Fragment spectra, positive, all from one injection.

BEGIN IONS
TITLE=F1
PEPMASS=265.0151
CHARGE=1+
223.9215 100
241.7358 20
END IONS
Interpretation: Likely inorganic or metal-containing ion. A better scan would help confirm this. tR 10.2 min. Collision energy 35.

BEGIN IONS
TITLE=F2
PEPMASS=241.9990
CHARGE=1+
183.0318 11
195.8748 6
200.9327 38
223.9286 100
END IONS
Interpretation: Likely inorganic or metal-containing ion. tR 10.2 min. Collision energy 35.

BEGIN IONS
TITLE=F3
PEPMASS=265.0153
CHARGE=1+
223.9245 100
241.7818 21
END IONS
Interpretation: Likely inorganic or metal-containing ion. A better scan would help confirm this. tR 10.3 min. Collision energy 35.

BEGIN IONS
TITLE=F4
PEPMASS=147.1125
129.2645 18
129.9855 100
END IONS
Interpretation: Best ion formula, uncertain: C6H15N2O2+. A better scan would help confirm this. Some main peaks are unassigned, so the spectrum may be mixed. tR 10.4 min. Collision energy 35.

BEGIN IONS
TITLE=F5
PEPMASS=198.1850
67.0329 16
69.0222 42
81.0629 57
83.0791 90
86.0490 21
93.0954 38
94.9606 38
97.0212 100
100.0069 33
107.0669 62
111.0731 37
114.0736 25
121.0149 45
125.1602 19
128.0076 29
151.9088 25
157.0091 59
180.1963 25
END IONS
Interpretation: Best ion formula, uncertain: C12H24NO+. Some main peaks are unassigned, so the spectrum may be mixed. tR 10.5 min. Collision energy 35.

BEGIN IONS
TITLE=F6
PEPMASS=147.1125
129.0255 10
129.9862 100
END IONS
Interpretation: Best ion formula, uncertain: C6H15N2O2+. Some main peaks are unassigned, so the spectrum may be mixed. tR 10.5 min. Collision energy 35.

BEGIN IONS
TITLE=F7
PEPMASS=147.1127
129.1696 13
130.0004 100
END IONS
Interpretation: Composition C6H15N2O2+; not identified further. Some main peaks are unassigned, so the spectrum may be mixed. tR 10.5 min. Collision energy 35.

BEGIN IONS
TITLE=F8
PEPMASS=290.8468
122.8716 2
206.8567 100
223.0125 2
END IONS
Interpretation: Likely inorganic or metal-containing ion. A better scan would help confirm this. tR 10.6 min. Collision energy 35.

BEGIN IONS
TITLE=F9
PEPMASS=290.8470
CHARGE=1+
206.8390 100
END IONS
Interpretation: Likely inorganic or metal-containing ion. tR 10.6 min. Collision energy 35.

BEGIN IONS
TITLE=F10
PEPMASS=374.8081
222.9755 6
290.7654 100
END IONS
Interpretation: Likely inorganic or metal-containing ion. tR 10.6 min. Collision energy 35.

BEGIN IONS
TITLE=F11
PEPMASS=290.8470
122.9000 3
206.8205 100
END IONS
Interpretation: Likely inorganic or metal-containing ion. A better scan would help confirm this. tR 10.7 min. Collision energy 35.

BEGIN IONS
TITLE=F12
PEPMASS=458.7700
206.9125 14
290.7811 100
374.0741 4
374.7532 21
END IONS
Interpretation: Likely inorganic or metal-containing ion. tR 10.7 min. Collision energy 35.

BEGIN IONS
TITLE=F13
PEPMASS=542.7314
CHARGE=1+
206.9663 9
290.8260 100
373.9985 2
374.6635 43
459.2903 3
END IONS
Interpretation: Likely inorganic or metal-containing ion. tR 10.8 min. Collision energy 35.

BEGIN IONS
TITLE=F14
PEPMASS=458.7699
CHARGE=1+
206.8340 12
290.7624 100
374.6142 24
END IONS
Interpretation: Likely inorganic or metal-containing ion. A better scan would help confirm this. tR 10.8 min. Collision energy 35.

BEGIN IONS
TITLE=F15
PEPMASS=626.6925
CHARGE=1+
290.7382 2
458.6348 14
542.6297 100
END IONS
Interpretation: Likely inorganic or metal-containing ion. A better scan would help confirm this. tR 10.8 min. Collision energy 35.

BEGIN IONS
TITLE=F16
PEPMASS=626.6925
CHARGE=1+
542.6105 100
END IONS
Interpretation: Likely inorganic or metal-containing ion. A better scan would help confirm this. tR 10.8 min. Collision energy 35.

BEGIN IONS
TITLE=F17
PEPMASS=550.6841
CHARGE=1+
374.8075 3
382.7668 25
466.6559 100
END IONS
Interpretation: Likely inorganic or metal-containing ion. tR 10.9 min. Collision energy 35.

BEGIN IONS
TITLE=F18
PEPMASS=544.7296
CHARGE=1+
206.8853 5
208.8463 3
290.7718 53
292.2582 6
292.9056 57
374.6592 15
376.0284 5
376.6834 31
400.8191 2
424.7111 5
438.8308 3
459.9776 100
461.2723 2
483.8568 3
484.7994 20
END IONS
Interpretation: Likely inorganic or metal-containing ion. tR 11.1 min. Collision energy 35.

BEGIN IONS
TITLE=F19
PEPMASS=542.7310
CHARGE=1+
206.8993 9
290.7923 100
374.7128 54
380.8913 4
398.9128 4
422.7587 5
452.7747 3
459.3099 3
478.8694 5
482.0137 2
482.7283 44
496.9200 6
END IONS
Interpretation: Likely inorganic or metal-containing ion. A better scan would help confirm this. tR 11.2 min. Collision energy 35.

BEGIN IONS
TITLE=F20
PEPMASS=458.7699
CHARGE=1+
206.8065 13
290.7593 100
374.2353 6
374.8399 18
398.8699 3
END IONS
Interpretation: Likely inorganic or metal-containing ion. tR 11.2 min. Collision energy 35.

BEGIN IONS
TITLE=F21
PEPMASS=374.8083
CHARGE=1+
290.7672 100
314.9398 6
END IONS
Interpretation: Likely inorganic or metal-containing ion. A better scan would help confirm this. tR 11.2 min. Collision energy 35.

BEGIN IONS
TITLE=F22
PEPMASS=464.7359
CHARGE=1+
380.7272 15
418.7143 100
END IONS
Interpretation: Likely inorganic or metal-containing ion. A better scan would help confirm this. tR 11.3 min. Collision energy 35.

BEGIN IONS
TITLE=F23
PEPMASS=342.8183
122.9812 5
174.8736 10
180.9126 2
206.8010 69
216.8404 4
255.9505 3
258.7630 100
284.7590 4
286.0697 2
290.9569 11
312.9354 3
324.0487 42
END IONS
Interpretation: Likely inorganic or metal-containing ion. tR 11.3 min. Collision energy 35.

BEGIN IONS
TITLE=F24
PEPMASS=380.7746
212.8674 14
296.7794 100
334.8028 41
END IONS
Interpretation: Likely inorganic or metal-containing ion. tR 11.4 min. Collision energy 35.

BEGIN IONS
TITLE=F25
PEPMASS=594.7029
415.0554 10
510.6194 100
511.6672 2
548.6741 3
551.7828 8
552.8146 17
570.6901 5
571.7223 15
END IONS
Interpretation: Likely inorganic or metal-containing ion. tR 11.4 min. Collision energy 35.

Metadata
Listed for the study as a whole: Petroselinum crispum, blank sample
MS platform: LTQ-FT (Thermo Fisher Scientific)
Run details: tissue: shoot; treatment: cultivation shelf grown, 34S labeled; organism: Petroselinum crispum; cultivar: Paramount
Project: LC-MS analysis of parsley
